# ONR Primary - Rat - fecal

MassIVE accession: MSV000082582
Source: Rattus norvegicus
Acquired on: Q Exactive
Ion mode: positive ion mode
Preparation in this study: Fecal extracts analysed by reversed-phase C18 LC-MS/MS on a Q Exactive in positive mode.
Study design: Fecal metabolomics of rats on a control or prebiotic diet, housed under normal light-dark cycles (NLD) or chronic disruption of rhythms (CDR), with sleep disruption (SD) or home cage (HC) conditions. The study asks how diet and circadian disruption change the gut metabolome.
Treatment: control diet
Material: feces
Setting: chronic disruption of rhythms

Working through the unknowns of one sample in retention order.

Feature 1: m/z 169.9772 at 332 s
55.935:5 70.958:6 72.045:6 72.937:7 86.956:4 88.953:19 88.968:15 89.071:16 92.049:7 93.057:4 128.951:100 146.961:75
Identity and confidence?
Reads as inorganic or metal-containing ion. Estimated probability 0.80.

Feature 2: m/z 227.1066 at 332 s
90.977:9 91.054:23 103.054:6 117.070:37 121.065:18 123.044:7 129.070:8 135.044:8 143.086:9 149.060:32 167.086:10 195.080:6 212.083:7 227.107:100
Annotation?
[M+H]+ of C15H14O2; best candidate, uncertain: Pinosylvin methyl ether, COc1cc(O)cc(C=Cc2ccccc2)c1. Class: Stilbenes. Estimated probability 0.65.
Structure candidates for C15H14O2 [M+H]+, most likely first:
- Pinosylvin methyl ether, COc1cc(O)cc(C=Cc2ccccc2)c1 0.65
- C=C1C(OC)=CC(=O)C1C=Cc1ccccc1 0.04
- 5-methoxy-2-[(E)-2-phenylethenyl]phenol, COc1ccc(C=Cc2ccccc2)c(O)c1 0.03
- none of these 0.28
Peak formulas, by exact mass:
- 227.107 C15H15O2+ (precursor)
- 212.083 C14H12O2+•
- 195.080 C14H11O+ (CH4O lost)
- 167.086 C13H11+ (C2H4O2 lost)
- 149.060 C9H9O2+ (C6H6 lost)
- 143.086 C11H11+ (C4H4O2 lost)
- 135.044 C8H7O2+ (C7H8 lost)
- 129.070 C10H9+ (C5H6O2 lost)
- 123.044 C7H7O2+ (C8H8 lost)
- 121.065 C8H9O+ (C7H6O lost)
- 117.070 C9H9+ (C6H6O2 lost)
- 103.054 C8H7+ (C7H8O2 lost)
- 91.054 C7H7+ (C8H8O2 lost)

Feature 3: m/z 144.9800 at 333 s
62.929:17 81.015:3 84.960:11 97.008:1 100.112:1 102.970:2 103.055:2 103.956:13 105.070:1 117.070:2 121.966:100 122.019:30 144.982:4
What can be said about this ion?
Reads as inorganic or metal-containing ion. Estimated probability 0.80.

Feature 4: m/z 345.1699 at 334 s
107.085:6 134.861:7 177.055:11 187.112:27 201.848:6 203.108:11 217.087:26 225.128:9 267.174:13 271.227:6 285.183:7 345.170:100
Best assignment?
Ion formula probably C20H25O5+. Estimated probability 0.86.
Peak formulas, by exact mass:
- 345.170 C20H25O5+ (precursor)
- 267.174 C19H23O+ (CH2O4 lost)
- 225.128 C16H17O+ (C4H8O4 lost)
- 217.087 C13H13O3+ (C7H12O2 lost)
- 203.108 C13H15O2+ (C7H10O3 lost)
- 187.112 C13H15O+ (C7H10O4 lost)
- 177.055 C10H9O3+ (C10H16O2 lost)
- 107.085 C8H11+

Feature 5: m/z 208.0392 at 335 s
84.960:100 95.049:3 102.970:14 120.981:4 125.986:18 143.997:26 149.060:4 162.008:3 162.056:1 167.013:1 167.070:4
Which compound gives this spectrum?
Reads as inorganic or metal-containing ion. Estimated probability 0.80.

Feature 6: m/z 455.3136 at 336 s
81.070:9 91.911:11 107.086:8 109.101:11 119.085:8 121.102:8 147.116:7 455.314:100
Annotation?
Ion formula probably C27H44NaO4+. Estimated probability 0.70.
Structure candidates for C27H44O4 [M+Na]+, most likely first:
- Calcitetrol, C=C1C(=CC=C2CCCC3(C)C2CCC3C(C)CCC(O)C(C)(C)O)CC(O)CC1O 0.25
- 1alpha,23S,25-trihydroxycholecalciferol, C=C1C(=CC=C2CCCC3(C)C2CCC3C(C)CC(O)CC(C)(C)O)CC(O)CC1O 0.06
- 1-alpha-25,26-dihydroxy-vitamin D3, C=C1C(=CC=C2CCCC3(C)C2CCC3C(C)CCCC(C)(O)CO)CC(O)CC1O 0.03
- none of these 0.66
Peak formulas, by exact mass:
- 455.314 C27H44NaO4+ (precursor)
- 147.116 C11H15+
- 121.102 C9H13+
- 119.085 C9H11+
- 109.101 C8H13+
- 107.086 C8H11+
- 81.070 C6H9+

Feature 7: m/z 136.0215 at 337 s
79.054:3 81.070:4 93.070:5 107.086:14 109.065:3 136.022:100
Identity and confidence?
Ion formula probably C7H6NS+.

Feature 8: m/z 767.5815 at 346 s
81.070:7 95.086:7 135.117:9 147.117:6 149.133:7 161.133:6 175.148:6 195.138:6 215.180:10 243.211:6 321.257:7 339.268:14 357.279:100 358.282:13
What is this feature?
Tentatively CC(CCC(=O)OC1CCC2(C)C(CCC3C2CC(O)C2(C)C(C(C)CCC(=O)O)CCC32)C1)C1CCC2C3CCC4CC(O)CCC4(C)C3CC(O)C12C or a related isomer (C48H78O7, [M+H]+). Class: Steroids and steroid derivatives. Estimated probability 0.51.
Peak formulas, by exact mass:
- 357.279 C24H37O2+
- 339.268 C24H35O+
- 321.257 C24H33+
- 243.211 C18H27+
- 215.180 C16H23+
- 195.138 C12H19O2+
- 175.148 C13H19+
- 161.133 C12H17+
- 149.133 C11H17+
- 147.117 C11H15+
- 135.117 C10H15+
- 95.086 C7H11+
- 81.070 C6H9+

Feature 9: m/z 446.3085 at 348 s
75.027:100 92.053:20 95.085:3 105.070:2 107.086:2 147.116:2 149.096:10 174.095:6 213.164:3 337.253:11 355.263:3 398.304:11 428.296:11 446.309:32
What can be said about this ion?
Ion formula probably C27H44NO2S+. Estimated probability 0.51.
Structure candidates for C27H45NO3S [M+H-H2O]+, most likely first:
- CSCCNC(=O)CCC(C)C1CCC2C3C(=O)CC4CC(O)CCC4(C)C3CCC12C (in silico) 0.14
- none of these 0.86
Peak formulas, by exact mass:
- 446.309 C27H44NO2S+ (precursor)
- 398.304 C26H40NO2+ (CH4S lost)
- 337.253 C24H33O+ (C3H11NOS lost)
- 174.095 C8H16NOS+
- 149.096 C10H13O+
- 92.053 C3H10NS+
- 75.027 C3H7S+

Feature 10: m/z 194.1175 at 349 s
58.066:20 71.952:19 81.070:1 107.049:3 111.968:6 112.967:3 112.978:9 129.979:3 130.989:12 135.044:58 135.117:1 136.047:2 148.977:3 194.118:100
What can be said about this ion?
C11H16NO2+; most likely C11H16NO2 as [M]+. No structure assigned. Estimated probability 0.81.
Structure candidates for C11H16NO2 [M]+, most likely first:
- (4-carboxyphenyl)methyl-trimethylazanium, C[N+](C)(C)Cc1ccc(C(=O)O)cc1 0.48
- (3-carboxyphenyl)methyl-trimethylazanium, C[N+](C)(C)Cc1cccc(C(=O)O)c1 0.03
- none of these 0.49
Peak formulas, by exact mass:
- 194.118 C11H16NO2+ (precursor)
- 135.044 C8H7O2+ (C3H9N lost)
- 107.049 C7H7O+ (C4H9NO lost)
- 58.066 C3H8N+ (C8H8O2 lost)

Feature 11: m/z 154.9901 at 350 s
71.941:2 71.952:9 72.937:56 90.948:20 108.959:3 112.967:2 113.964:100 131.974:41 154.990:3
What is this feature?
Reads as inorganic or metal-containing ion. Estimated probability 0.80.

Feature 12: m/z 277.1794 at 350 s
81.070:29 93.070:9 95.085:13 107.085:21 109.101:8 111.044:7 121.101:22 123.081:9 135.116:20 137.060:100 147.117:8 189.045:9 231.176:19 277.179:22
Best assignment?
The ion is C17H25O3+. A better scan would help confirm this. Estimated probability 0.95.
Peak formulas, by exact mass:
- 277.179 C17H25O3+ (precursor)
- 147.117 C11H15+ (C6H10O3 lost)
- 137.060 C8H9O2+ (C9H16O lost)
- 135.116 C10H15+ (C7H10O3 lost)
- 123.081 C8H11O+ (C9H14O2 lost)
- 121.101 C9H13+ (C8H12O3 lost)
- 111.044 C6H7O2+ (C11H18O lost)
- 109.101 C8H13+ (C9H12O3 lost)
- 107.085 C8H11+ (C9H14O3 lost)
- 95.085 C7H11+ (C10H14O3 lost)
- 93.070 C7H9+ (C10H16O3 lost)
- 81.070 C6H9+ (C11H16O3 lost)

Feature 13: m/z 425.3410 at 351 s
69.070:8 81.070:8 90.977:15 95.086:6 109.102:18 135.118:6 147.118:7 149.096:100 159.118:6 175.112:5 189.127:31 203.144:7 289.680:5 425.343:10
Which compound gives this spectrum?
C29H45O2+; most likely C29H44O2 as [M+H]+. No structure assigned. Class: Prenol lipids. Estimated probability 0.84.
Structure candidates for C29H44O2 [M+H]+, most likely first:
- alpha-Tocotrienol, CC(C)=CCCC(C)=CCCC(C)=CCCC1(C)CCc2c(C)c(O)c(C)c(C)c2O1 0.50
- CC(=CCCC(C)=CCCC(C)=CCCC1(C)CCc2c(C)cc(C)c(C)c2O1)CO (in silico) 0.04
- none of these 0.46
Peak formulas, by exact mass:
- 425.343 C29H45O2+ (precursor)
- 203.144 C14H19O+
- 189.127 C13H17O+
- 175.112 C12H15O+
- 159.118 C12H15+
- 149.096 C10H13O+
- 147.118 C11H15+
- 135.118 C10H15+
- 109.102 C8H13+
- 95.086 C7H11+
- 81.070 C6H9+
- 69.070 C5H9+

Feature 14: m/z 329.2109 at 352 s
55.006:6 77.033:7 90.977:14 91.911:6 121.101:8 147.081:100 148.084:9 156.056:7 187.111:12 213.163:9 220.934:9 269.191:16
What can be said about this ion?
Mass differences fit C2H4O2 to 269.191. Candidate ion formulas, none certain: C21H29O3+ (score 0.74, explains 47%). Assuming C21H29O3+: assigned ions: 269.191 C19H25O+, 187.111 C13H15O+, 147.081 C10H11O+, 121.101 C9H13+. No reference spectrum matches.

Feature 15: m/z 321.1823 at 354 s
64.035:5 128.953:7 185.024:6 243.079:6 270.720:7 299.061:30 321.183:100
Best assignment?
The ion is C20H26NaO2+. Another ion of the same compound would help confirm this.

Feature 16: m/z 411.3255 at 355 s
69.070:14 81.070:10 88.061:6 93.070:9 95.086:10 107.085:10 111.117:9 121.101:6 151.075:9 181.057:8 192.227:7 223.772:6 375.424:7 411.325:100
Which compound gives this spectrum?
Ion formula probably C28H43O2+. Estimated probability 0.74.
Peak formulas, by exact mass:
- 411.325 C28H43O2+ (precursor)
- 151.075 C9H11O2+
- 121.101 C9H13+
- 111.117 C8H15+
- 107.085 C8H11+
- 95.086 C7H11+
- 93.070 C7H9+
- 81.070 C6H9+
- 69.070 C5H9+

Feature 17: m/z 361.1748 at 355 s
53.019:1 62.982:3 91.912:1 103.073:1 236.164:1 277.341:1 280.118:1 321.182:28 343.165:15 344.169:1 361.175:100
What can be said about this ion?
Mass differences fit H2O to 343.165. Candidate ion formulas, none certain: C19H25N2O5+ (score 0.77, explains 63%). The first would be C19H24N2O5 as [M+H]+. Assuming C19H25N2O5+: fragment formulas: 343.165 C19H23N2O4+, 236.164 C14H22NO2+. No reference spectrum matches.

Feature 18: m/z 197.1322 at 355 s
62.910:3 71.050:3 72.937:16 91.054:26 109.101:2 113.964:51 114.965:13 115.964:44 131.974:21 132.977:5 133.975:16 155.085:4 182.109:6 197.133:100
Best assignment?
Ion formula probably C15H17+. A better scan would help confirm this. Much of the strong signal is not assigned to this ion.

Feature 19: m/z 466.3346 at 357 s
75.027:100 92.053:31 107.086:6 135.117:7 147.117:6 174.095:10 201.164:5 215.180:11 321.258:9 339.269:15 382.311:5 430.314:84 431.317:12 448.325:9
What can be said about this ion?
Tentatively CSCCNC(=O)CCC(C)C1CCC2C3CCC4CC(O)CCC4(C)C3CC(O)C12C or a related isomer (C27H47NO3S, [M+H]+). Class: Steroids and steroid derivatives. Estimated probability 0.52.
Structure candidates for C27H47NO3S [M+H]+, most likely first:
- CSCCNC(=O)CCC(C)C1CCC2C3CCC4CC(O)CCC4(C)C3CC(O)C12C 0.30
- CSCCNC(=O)CCC(C)C1CCC2C3C(O)CC4CC(O)CCC4(C)C3CCC12C 0.19
- none of these 0.51
Peak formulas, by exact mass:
- 448.325 C27H46NO2S+ (H2O lost)
- 430.314 C27H44NOS+ (2 H2O lost)
- 382.311 C26H40NO+ (CH8O2S lost)
- 339.269 C24H35O+ (C3H13NO2S lost)
- 321.258 C24H33+ (C3H15NO3S lost)
- 215.180 C16H23+
- 201.164 C15H21+
- 174.095 C8H16NOS+
- 147.117 C11H15+
- 135.117 C10H15+
- 107.086 C8H11+
- 92.053 C3H10NS+
- 75.027 C3H7S+

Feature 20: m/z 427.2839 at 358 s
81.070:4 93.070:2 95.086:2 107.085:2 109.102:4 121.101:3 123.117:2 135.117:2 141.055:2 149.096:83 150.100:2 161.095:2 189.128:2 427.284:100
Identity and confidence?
Ion formula probably C27H39O4+. Estimated probability 0.73.
Peak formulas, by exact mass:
- 427.284 C27H39O4+ (precursor)
- 149.096 C10H13O+
- 109.102 C8H13+
- 81.070 C6H9+

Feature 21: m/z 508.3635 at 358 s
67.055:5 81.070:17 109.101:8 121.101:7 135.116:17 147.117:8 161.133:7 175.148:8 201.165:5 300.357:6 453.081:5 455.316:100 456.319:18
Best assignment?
Ion formula probably C29H50NO6+. Estimated probability 0.76.
Peak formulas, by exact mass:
- 455.316 C29H43O4+ (2 H2O + NH3 lost)
- 175.148 C13H19+
- 161.133 C12H17+
- 147.117 C11H15+
- 135.116 C10H15+
- 121.101 C9H13+
- 109.101 C8H13+
- 81.070 C6H9+
- 67.055 C5H7+

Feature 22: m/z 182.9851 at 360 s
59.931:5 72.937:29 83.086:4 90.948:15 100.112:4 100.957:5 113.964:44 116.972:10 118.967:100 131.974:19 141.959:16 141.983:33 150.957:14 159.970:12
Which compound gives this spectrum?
Reads as inorganic or metal-containing ion. Estimated probability 0.80.

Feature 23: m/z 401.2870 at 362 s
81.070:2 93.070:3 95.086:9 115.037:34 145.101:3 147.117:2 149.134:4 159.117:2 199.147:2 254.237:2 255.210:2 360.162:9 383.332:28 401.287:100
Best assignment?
C20H42NaO6+; most likely C20H42O6 as [M+Na]+. No structure assigned. A better scan would help confirm this. Estimated probability 0.80.
Peak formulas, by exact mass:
- 401.287 C20H42NaO6+ (precursor)
- 199.147 C15H19+
- 159.117 C12H15+
- 147.117 C11H15+
- 145.101 C11H13+
- 115.037 C3H8NaO3+
- 95.086 C7H11+
- 93.070 C7H9+
- 81.070 C6H9+

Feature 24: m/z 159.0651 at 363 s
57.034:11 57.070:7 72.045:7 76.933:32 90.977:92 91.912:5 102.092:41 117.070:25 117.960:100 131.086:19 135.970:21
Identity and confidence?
Reads as inorganic or metal-containing ion. A better scan would help confirm this. Estimated probability 0.78.

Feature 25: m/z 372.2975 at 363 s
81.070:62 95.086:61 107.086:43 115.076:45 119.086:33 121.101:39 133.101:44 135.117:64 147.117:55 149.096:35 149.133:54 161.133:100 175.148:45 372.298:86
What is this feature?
C25H39O2+; most likely C25H42O4 as [M+H-2H2O]+. No structure assigned. Class: Steroids and steroid derivatives. The selected precursor is its M+1 isotope peak. Estimated probability 0.73.

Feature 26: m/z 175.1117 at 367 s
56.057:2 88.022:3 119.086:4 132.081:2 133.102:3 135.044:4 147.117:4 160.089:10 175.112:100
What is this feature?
The ion is C12H15O+. A better scan would help confirm this. Estimated probability 0.96.
Peak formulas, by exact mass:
- 175.112 C12H15O+ (precursor)
- 160.089 C11H12O+•
- 147.117 C11H15+ (CO lost)
- 133.102 C10H13+ (C2H2O lost)
- 119.086 C9H11+ (C3H4O lost)

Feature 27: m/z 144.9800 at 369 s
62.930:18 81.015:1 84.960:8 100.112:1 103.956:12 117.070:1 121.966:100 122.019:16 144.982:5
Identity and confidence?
Reads as inorganic or metal-containing ion. Estimated probability 0.80.

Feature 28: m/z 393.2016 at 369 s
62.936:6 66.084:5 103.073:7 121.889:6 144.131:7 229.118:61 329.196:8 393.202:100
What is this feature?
Ion formula probably C20H29N2O6+. A better scan would help confirm this. Estimated probability 0.86.
Peak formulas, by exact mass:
- 393.202 C20H29N2O6+ (precursor)
- 229.118 C10H17N2O4+ (C10H12O2 lost)

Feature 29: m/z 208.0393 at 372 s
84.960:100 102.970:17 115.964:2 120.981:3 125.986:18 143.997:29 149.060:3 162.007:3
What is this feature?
Probably not a sample metabolite as such: calcium adduct ion, CaC7H10N3O2+. Estimated probability 0.80.
